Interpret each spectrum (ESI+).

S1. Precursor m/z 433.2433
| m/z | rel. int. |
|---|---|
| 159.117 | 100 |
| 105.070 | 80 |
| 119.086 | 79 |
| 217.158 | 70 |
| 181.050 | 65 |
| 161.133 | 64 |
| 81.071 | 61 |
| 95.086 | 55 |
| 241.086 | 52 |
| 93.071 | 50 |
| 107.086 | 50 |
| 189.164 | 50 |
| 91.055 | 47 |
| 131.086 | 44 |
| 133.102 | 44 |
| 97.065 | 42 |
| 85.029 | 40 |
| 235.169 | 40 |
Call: Fragments with one fitting formula: 161.133 C12H17+, 159.117 C12H15+, 133.102 C10H13+, 131.086 C10H11+, 119.086 C9H11+, 107.086 C8H11+, 105.070 C8H9+, 97.065 C6H9O+, 95.086 C7H11+, 91.055 C7H7+. Possible markers: 91.055 (benzyl or tropylium). No formula scored well. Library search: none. CE 27.5.

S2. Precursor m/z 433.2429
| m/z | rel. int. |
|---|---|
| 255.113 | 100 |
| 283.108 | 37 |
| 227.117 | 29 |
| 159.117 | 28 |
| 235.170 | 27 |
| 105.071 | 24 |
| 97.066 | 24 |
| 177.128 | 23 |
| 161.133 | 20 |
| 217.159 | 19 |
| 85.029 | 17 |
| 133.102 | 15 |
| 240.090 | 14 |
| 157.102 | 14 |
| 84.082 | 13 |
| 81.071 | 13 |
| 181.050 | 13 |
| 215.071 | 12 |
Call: Fragments with one fitting formula: 161.133 C12H17+, 159.117 C12H15+, 133.102 C10H13+. No formula scored well. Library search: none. CE 27.5.

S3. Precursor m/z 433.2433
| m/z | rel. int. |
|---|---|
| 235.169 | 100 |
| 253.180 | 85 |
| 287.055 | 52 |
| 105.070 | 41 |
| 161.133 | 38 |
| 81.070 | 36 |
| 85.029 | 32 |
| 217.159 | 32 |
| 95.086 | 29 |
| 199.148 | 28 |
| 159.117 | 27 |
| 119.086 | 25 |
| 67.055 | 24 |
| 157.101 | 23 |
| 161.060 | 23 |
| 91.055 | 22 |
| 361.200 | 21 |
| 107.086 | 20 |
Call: Likely formula C21H36O9 ([M+H]+, ion C21H37O9+). CE 27.5.
Peak formulas, by exact mass: 67.055 C5H7+ | 81.070 C6H9+ | 85.029 C4H5O2+ | 91.055 C7H7+ | 95.086 C7H11+ | 105.070 C8H9+ | 107.086 C8H11+ | 119.086 C9H11+ | 157.101 C12H13+ | 159.117 C12H15+ | 161.060 C10H9O2+ | 161.133 C12H17+ | 199.148 C15H19+ | 217.159 C15H21O+ | 235.169 C15H23O2+ | 253.180 C15H25O3+

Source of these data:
Organism listed for the study: Liriodendron chinense
Instrument: Q Exactive
Project: Reference metabolome of Liriodendron chinense, several tissues, redundant spectra removed
